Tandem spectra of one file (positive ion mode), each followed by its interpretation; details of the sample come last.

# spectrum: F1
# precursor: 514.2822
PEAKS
126.0222;27 (C2H8NO3S+)
145.0998;9 (C11H13+)
147.1170;8 (C11H15+)
157.1004;7 (C12H13+)
185.1333;9
197.1320;14 (C15H17+)
199.1473;20 (C15H19+)
208.0648;22 (C7H14NO4S+)
209.1319;14 (C16H17+)
211.1480;11 (C16H19+)
213.1645;16
225.1300;7 (C13H21OS+)
225.1620;11 (C17H21+)
227.1427;35 (C16H19O+)
235.1490;13
239.1799;8
243.1372;30 (C16H19O2+)
245.1525;17 (C16H21O2+)
253.1588;18
271.1688;9
285.1846;8
307.2402;47 (C23H31+)
308.2446;14
317.2255;26
318.2302;9
325.2521;12
335.2349;100 (C24H31O+)
336.2379;25
353.2460;89
354.2487;22
371.2577;15
460.2516;37 (C26H38NO4S+ (3 H2O lost))
461.2542;11
478.2611;39 (C26H40NO5S+ (2 H2O lost))
479.2618;10
496.2734;12 (C26H42NO6S+ (H2O lost))
ID: Tentatively 7-oxo-taurodeoxycholate, CC(CCC(=O)NCCS(=O)(=O)O)C1CCC2C3C(=O)CC4CC(O)CCC4(C)C3CC(O)C12C (C26H43NO7S, [M+H]+). It comes off at 240 s.
Ranked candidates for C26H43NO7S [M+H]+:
  7-oxo-taurodeoxycholate, CC(CCC(=O)NCCS(=O)(=O)O)C1CCC2C3C(=O)CC4CC(O)CCC4(C)C3CC(O)C12C 0.69
  none of these 0.31

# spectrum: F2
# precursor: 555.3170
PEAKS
135.1172;5 (C10H15+)
147.1109;8
149.1331;8 (C11H17+)
153.0804;4
163.1395;14
173.1377;4
175.1520;5
177.1666;5
181.1185;6
189.1646;4 (C14H21+)
201.1575;5
207.1398;5
215.1518;4
215.1876;12
233.1453;5
234.1617;4
247.1635;6
249.1780;4
261.1854;5 (C17H25O2+)
267.2044;4
283.1883;4 (C16H27O4+)
283.2402;21 (C21H31+)
284.2321;4
307.2453;10 (C16H35O5+)
325.2514;24 (C23H33O+)
343.2583;100 (C23H35O2+)
344.2610;29
361.2722;5 (C23H37O3+)
439.3198;8
440.3197;7
457.3177;20 (C25H45O7+ (C4H2O3 lost))
458.3174;5
475.3293;17
476.3468;6
502.2925;4
518.1998;8
ID: Tentative composition C29H47O10+. Class: Steroids and steroid derivatives. It comes off at 286 s.
Ranked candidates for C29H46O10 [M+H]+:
  CC(CC(=O)O)C1CCC2C3C(O)CC4CC(OC5OC(C(=O)O)C(O)C(O)C5O)CCC4(C)C3CCC12C 0.13
  CC(CC(=O)OC1OC(C(=O)O)C(O)C(O)C1O)C1CCC2C3C(O)CC4CC(O)CCC4(C)C3CCC12C 0.04
  none of these 0.83

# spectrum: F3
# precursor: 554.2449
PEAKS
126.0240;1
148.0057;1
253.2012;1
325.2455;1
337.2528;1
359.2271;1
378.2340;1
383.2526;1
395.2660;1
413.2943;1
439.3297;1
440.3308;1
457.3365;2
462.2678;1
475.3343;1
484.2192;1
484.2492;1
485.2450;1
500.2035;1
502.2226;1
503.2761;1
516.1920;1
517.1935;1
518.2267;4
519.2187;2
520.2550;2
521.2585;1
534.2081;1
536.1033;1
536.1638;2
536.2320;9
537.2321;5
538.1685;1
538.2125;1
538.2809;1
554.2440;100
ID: Tentative composition C29H36N3O8+. A better scan would help confirm this. It comes off at 257 s.

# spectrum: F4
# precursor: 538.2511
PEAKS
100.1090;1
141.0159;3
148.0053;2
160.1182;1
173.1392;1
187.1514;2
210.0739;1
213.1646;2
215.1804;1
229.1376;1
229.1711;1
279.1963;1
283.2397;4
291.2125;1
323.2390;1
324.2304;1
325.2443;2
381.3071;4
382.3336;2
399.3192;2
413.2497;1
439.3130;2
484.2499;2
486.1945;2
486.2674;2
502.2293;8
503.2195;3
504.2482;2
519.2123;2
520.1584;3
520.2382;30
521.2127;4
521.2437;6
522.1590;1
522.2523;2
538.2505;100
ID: Mass differences fit H2O to 520.2382, 2 H2O to 502.2293. Formula: undetermined. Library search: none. It comes off at 287 s.

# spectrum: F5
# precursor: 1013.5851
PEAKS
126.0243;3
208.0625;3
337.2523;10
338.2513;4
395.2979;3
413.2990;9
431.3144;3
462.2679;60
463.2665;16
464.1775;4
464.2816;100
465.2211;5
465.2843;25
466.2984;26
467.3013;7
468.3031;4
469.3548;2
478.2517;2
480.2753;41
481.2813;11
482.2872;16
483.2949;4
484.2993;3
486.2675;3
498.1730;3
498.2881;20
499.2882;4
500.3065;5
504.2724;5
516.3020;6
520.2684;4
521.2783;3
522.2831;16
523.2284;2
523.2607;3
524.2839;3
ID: Tentative composition C52H89N2O13S2+. Another ion of the same compound would help confirm this. It comes off at 268 s.

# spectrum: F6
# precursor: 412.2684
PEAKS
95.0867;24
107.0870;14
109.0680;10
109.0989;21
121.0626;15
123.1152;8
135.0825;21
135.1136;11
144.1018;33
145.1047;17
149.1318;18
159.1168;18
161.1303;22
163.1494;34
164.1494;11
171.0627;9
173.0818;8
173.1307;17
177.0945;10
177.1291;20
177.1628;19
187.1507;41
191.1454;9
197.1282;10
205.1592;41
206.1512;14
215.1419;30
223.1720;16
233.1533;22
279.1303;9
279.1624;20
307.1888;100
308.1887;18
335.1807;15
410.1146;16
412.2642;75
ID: By mass alone: 159.1168 C12H15+, 95.0867 C7H11+. Formula: undetermined. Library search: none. It comes off at 259 s.

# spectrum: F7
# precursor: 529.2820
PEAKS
107.0855;20 (C8H11+)
121.0996;17 (C9H13+)
147.1174;40 (C11H15+)
159.1170;25 (C12H15+)
161.1314;35 (C12H17+)
171.1187;23 (C10H19S+)
173.1336;31
185.1317;14 (C14H17+)
187.1482;19 (C14H19+)
207.1390;21
209.1293;19
211.1495;20
213.1630;25 (C16H21+)
215.1418;20 (C15H19O+)
225.1571;14
227.1394;17
227.1822;20 (C14H27S+)
229.1556;23 (C16H21O+)
281.2259;100
282.2286;30
299.2367;98
300.2415;28
305.2165;19 (C16H33O3S+)
319.2344;28
323.2340;53
324.2379;22
337.2494;92 (C24H33O+)
338.2513;17
341.2482;43
355.2603;87 (C24H35O2+)
356.2661;26
373.2748;27
395.2923;33 (C24H43O2S+)
413.2852;31 (C23H41O6+)
431.3204;23
462.2610;44
ID: Composition C27H45O8S+; not identified further. A better scan would help confirm this. It comes off at 265 s.

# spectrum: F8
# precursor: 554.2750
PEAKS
148.0030;61
159.0765;5 (C9H12NaO+)
225.0178;6
239.1867;5
283.2095;4 (C17H31OS+)
293.1347;4
347.2321;5
365.2000;5 (C17H33O6S+)
375.2209;4 (C19H35O5S+)
393.2233;7
411.1990;7
411.2438;18
418.8494;4
429.2440;7
430.2793;4
445.1653;5
478.2374;4 (C23H37NNaO8+ (C3H8S lost))
500.2403;42
501.1937;5
501.2544;12 (C25H41O8S+ (CH4NNa lost))
502.2372;5
516.2188;10
518.2493;31
518.3164;4
519.2230;5
520.2422;7
534.2197;13
535.1738;6
535.2221;8
536.1569;6
536.2551;23
537.2424;7 (C26H42NaO8S+ (NH3 lost))
537.2679;8
552.0256;5
552.1000;8
552.2193;100
ID: Composition C26H45NNaO8S+; not identified further. It comes off at 241 s.

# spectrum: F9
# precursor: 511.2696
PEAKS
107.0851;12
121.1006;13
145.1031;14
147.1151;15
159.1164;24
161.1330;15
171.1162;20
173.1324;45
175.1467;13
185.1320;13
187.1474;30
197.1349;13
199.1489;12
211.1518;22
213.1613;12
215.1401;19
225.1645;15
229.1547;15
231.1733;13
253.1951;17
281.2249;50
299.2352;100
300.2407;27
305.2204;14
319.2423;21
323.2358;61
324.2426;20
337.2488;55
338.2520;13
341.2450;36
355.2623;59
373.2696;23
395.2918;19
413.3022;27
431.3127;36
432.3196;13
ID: Mass differences fit SO3 to 431.3127. By mass alone: 173.1324 C13H17+. Formula: undetermined. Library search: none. It comes off at 264 s.

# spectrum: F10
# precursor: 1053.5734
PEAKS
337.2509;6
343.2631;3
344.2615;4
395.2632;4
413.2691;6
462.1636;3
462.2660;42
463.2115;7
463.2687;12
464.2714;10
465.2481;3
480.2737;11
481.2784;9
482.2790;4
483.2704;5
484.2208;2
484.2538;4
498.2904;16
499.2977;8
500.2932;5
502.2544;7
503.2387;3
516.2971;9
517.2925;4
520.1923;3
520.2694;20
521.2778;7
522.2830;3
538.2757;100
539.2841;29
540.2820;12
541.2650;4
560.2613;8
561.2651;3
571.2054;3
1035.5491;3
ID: Composition C52H90N2NaO14S2+; not identified further. Much of the strong signal is not assigned to this ion. It comes off at 260 s.

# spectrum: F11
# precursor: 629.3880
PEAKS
109.0882;4
185.1249;4
199.1494;11 (C15H19+)
213.1725;5
215.1732;5
225.1646;4 (C17H21+)
226.1641;5
231.1760;5 (C16H23O+)
237.1653;4
253.1957;6 (C19H25+)
255.2159;4
265.2042;4
281.2277;15 (C21H29+)
282.2262;6
297.2521;5
299.2130;5
299.2405;7
300.2292;4
307.2427;32 (C23H31+)
308.2463;8
325.2525;100 (C23H33O+)
326.2585;29
339.2746;5
343.2606;49 (C23H35O2+)
344.2226;5
344.2668;15
363.2881;8 (C23H39O3+)
381.3085;22
382.2772;4
382.3175;13
399.3241;7 (C27H43O2+)
400.3210;6
464.2850;11
538.2357;13
556.2674;5
557.3450;6 (C33H49O7+ (H8O4 lost))
ID: Tentative composition C33H57O11+. A better scan would help confirm this. It comes off at 281 s.

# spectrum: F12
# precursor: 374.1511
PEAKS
123.0744;1 (C3H11N2O3+)
131.9931;1
187.0996;1
193.0906;1
204.9730;1
225.0341;1
230.0492;5
231.0562;5 (C12H8FN2O2+)
232.0701;1
235.0504;1 (C11H8FN2O3+)
243.0533;12
244.0578;1
245.0679;1
246.0523;1
246.1472;1 (C15H20NO2+)
248.0514;3
249.0666;4 (C12H10FN2O3+)
250.0676;1
251.0656;1
261.0525;3 (C14H10FO4+)
262.0766;1 (C16H9FN3+)
271.0922;1
272.0781;4
273.0975;1
286.1307;1
289.0832;1
290.0850;1
295.0793;2
313.1006;1
332.1016;1 (C16H15FN3O4+ (C3H6 lost))
356.0418;1
356.1402;19 (C19H19FN3O3+ (H2O lost))
357.1446;4
372.2360;1
372.2749;1
374.1494;100 (C19H21FN3O4+ (precursor))
ID: Tentatively N-acetylciprofloxacin, CC(=O)N1CCN(c2cc3c(cc2F)c(=O)c(C(=O)O)cn3C2CC2)CC1 or a related isomer (C19H20FN3O4, [M+H]+). Class: Quinolines and derivatives. It comes off at 240 s.
Ranked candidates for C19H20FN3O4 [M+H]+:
  N-acetylciprofloxacin, CC(=O)N1CCN(c2cc3c(cc2F)c(=O)c(C(=O)O)cn3C2CC2)CC1 0.40
  CN1CCN(c2cc3c(cc2F)c(=O)c(C(=O)O)cn3C2CC2)CCC1=O 0.11
  Cc1c(N2CCNC(=O)CC2)c(F)cc2c(=O)c(C(=O)O)cn(C3CC3)c12 0.06
  none of these 0.43

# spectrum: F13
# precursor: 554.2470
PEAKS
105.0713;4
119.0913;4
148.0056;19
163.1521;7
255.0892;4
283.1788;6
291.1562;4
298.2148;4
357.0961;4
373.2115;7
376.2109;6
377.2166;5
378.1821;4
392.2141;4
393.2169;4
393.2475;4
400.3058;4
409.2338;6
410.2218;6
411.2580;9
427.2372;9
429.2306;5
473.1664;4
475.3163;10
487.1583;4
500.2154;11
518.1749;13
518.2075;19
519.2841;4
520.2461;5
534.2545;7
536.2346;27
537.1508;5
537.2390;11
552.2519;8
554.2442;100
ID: Mass differences fit H2O to 536.2346, 3 H2O to 500.2154. Candidate ion formulas, none certain: C25H42NNaO9P+ (72% of fragment height). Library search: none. It comes off at 236 s.

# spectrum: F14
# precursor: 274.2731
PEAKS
102.0060;1
102.0909;6 (C5H12NO+)
104.0674;1
105.0650;1
106.0862;7 (C4H12NO2+)
111.0770;1
177.0831;1
191.1082;1
195.1300;2
199.9916;1
201.9925;1
205.9345;1
212.2404;1
230.2481;2 (C14H32NO+ (C2H4O lost))
256.1811;1
256.2615;18 (C16H34NO+ (H2O lost))
257.2672;3
268.9881;1
274.2733;100 (C16H36NO2+ (precursor))
ID: Composition C16H36NO2+; not identified further. A better scan would help confirm this. It comes off at 285 s.
Ranked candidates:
  Palmitic acid, CCCCCCCCCCCCCCCC(=O)O as [M+NH4]+ 0.15
  Lauryldiethanolamine, CCCCCCCCCCCCN(CCO)CCO as [M+H]+ 0.04
  none of these 0.81

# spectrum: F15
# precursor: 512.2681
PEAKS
126.0230;49 (C2H8NO3S+)
127.1137;12
143.0853;14 (C11H11+)
145.1035;30 (C8H17S+)
159.1158;24 (C12H15+)
185.1317;27 (C14H17+)
197.1247;12
199.1503;33 (C12H23S+)
208.0674;29
209.1301;100 (C16H17+)
210.1370;21
211.1296;13
211.1461;15 (C16H19+)
213.1651;30
225.1651;24
227.1279;33 (C12H19O4+)
227.1472;44 (C13H23OS+)
229.1586;14 (C16H21O+)
239.1806;14
241.1991;13 (C15H29S+)
253.1604;13
253.2007;17
267.1752;15
279.2081;13 (C21H27+)
319.2451;22
333.2237;17
334.2298;19
335.2371;18
337.2494;38 (C24H33O+)
351.2321;18
353.2502;12
369.2523;13
379.2965;24
397.3036;43
460.2542;25
462.2693;22
ID: Ion C26H42NO7S+, likely [M+H]+ of C26H41NO7S; structure open. A better scan would help confirm this. It comes off at 237 s.
Ranked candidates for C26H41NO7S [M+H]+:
  CC(CCC(=O)NCCS(=O)(=O)O)C1CCC2C3C(=O)CC4CC(O)CCC4(C)C3CC(=O)C12C (in silico) 0.10
  none of these 0.90

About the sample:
Source given for the study: animalia
Mass spectrometer: maXis
Preparation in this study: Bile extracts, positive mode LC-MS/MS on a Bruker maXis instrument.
Method: positive mode LC-MS/MS, maXis
Material: bile
Project: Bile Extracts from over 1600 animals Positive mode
Keywords: Bile Acids, Animals, Bile Salts
Accession: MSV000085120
